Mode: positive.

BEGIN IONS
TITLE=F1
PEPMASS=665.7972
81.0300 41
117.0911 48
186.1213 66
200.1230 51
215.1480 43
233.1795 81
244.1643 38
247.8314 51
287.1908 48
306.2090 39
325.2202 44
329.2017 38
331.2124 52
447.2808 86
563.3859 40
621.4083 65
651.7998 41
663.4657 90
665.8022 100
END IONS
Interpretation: Reads as inorganic or metal-containing ion. This scan alone may not settle the call. (p = 0.67). tR 10.1 min.

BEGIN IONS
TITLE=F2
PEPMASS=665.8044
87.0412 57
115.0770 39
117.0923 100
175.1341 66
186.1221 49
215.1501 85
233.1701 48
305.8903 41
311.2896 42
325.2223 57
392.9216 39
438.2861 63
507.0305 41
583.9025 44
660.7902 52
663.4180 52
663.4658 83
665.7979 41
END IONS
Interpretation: Reads as inorganic or metal-containing ion. This scan alone may not settle the call. (p = 0.78). tR 9.9 min.

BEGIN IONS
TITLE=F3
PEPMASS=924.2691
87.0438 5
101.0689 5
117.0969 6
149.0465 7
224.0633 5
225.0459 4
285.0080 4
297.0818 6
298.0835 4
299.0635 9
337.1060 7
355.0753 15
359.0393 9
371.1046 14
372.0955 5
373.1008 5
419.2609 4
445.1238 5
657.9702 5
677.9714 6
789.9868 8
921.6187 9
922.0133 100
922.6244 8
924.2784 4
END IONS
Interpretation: Reads as siloxane background ion. This scan alone may not settle the call. (p = 0.93). tR 9.9 min.

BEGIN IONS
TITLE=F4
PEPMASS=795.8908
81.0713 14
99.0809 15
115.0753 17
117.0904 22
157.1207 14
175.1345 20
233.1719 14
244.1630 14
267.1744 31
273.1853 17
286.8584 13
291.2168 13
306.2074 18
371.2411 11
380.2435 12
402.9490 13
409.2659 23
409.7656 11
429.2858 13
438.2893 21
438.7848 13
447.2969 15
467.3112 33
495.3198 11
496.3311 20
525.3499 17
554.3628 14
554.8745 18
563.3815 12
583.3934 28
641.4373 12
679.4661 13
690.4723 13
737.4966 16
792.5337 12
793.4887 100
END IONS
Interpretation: Small ions: 115.0753 C6H11O2+, 99.0809 C6H11O+. tR 10.4 min.

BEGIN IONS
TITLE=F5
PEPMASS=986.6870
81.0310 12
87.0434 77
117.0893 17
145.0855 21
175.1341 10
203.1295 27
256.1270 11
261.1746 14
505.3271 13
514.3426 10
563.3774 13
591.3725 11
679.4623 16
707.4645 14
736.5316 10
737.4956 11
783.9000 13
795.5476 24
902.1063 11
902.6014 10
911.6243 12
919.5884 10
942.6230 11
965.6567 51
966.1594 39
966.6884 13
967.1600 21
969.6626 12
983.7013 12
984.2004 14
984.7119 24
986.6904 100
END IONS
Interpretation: Precursor loses NH3 to 969.6626. Small ions: 145.0855 C7H13O3+. tR 10.0 min.

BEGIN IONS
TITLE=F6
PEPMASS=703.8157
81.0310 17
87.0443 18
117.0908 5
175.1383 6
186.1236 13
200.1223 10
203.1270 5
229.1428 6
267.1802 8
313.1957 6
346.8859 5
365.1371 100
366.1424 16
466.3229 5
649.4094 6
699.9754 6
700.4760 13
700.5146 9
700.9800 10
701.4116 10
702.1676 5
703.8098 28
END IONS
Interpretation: Small ions: 117.0908 C6H13O2+, 87.0443 C4H7O2+. tR 10.4 min.

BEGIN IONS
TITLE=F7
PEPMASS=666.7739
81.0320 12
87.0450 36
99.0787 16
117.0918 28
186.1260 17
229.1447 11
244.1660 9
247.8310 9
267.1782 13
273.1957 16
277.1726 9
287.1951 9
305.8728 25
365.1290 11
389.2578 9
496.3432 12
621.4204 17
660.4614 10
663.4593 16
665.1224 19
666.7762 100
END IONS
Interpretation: Reads as inorganic or metal-containing ion. This scan alone may not settle the call. (p = 0.78). tR 10.1 min.

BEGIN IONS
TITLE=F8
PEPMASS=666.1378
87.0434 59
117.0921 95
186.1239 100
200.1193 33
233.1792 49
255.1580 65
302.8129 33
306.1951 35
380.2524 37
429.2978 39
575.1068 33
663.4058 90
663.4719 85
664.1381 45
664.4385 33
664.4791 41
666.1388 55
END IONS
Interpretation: Reads as inorganic or metal-containing ion. This scan alone may not settle the call. (p = 0.78). tR 9.9 min.

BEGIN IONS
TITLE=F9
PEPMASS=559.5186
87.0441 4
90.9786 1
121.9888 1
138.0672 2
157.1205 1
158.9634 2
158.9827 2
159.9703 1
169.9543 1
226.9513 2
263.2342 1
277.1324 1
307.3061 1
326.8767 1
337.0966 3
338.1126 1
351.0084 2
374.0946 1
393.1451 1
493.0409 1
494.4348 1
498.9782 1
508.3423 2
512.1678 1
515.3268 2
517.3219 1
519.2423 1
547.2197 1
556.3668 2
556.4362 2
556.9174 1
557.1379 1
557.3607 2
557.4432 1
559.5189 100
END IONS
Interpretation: Best ion formula, uncertain: C34H68N2NaO2+. This ion alone may not settle the call. tR 10.4 min.

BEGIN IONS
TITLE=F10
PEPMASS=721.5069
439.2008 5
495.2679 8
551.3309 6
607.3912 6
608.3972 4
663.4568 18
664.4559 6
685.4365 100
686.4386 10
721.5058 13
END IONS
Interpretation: Best ion formula, uncertain: C44H70N2O4P+. This ion alone may not settle the call. Much of the strong signal is not assigned to this ion. tR 10.3 min.

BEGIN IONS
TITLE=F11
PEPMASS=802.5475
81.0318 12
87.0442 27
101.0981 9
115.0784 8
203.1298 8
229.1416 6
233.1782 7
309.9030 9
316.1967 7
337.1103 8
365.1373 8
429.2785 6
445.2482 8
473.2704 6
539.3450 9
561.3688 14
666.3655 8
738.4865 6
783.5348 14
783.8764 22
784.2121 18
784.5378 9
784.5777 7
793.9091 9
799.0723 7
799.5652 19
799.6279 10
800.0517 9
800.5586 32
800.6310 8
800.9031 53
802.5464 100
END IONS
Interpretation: Precursor loses H2O to 784.5378. Small ions: 87.0442 C4H7O2+. tR 10.0 min.

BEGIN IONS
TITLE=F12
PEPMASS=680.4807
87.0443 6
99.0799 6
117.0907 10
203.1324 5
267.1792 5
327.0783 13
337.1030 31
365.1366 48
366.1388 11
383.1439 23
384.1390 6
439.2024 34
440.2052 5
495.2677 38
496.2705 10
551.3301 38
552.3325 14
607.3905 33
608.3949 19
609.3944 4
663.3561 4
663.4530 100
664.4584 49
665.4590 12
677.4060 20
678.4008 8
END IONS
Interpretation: [M+NH4]+ of C42H63O4P, probably Tris(2,4-di-tert-butylphenyl)phosphate, CC(C)(C)c1ccc(OP(=O)(Oc2ccc(C(C)(C)C)cc2C(C)(C)C)Oc2ccc(C(C)(C)C)cc2C(C)(C)C)c(C(C)(C)C)c1. tR 10.3 min.

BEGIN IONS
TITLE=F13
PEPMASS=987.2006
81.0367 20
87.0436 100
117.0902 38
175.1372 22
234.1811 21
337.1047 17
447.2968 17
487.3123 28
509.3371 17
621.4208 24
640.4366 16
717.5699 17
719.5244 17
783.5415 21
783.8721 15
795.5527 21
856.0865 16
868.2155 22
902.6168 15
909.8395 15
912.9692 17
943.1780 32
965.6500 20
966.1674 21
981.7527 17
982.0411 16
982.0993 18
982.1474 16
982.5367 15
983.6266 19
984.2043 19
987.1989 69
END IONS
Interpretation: Best ion formula, uncertain: C42H44NaO26+. tR 10.0 min.

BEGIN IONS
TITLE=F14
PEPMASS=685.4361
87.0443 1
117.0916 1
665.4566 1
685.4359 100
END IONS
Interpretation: Best ion formula, uncertain: C42H63NaO4P+. This ion alone may not settle the call. tR 10.3 min.

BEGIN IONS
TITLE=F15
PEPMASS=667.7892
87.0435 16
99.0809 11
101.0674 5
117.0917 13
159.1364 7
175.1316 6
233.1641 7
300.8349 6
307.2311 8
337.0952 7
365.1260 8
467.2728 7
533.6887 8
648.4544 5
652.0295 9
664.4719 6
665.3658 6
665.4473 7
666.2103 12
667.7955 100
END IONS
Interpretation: Reads as inorganic or metal-containing ion. This scan alone may not settle the call. (p = 0.71). tR 9.9 min.

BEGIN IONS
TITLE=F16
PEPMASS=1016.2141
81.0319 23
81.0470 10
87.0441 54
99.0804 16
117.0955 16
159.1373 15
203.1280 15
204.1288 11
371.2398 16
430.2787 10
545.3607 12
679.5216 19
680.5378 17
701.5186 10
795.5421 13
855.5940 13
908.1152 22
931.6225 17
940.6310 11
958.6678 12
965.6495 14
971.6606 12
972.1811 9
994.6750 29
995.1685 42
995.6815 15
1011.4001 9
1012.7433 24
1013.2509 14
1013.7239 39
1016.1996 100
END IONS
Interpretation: Small ions: 99.0804 C6H11O+, 87.0441 C4H7O2+. tR 10.2 min.

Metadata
Source: Homo sapiens
Instrument: maXis
Preparation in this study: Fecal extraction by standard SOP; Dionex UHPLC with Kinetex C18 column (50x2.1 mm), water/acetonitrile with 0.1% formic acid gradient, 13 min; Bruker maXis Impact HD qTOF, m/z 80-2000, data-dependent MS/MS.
This injection: material: feces
Study: Danone fermentation study
Tags: fecal, fermentation, fermented foods
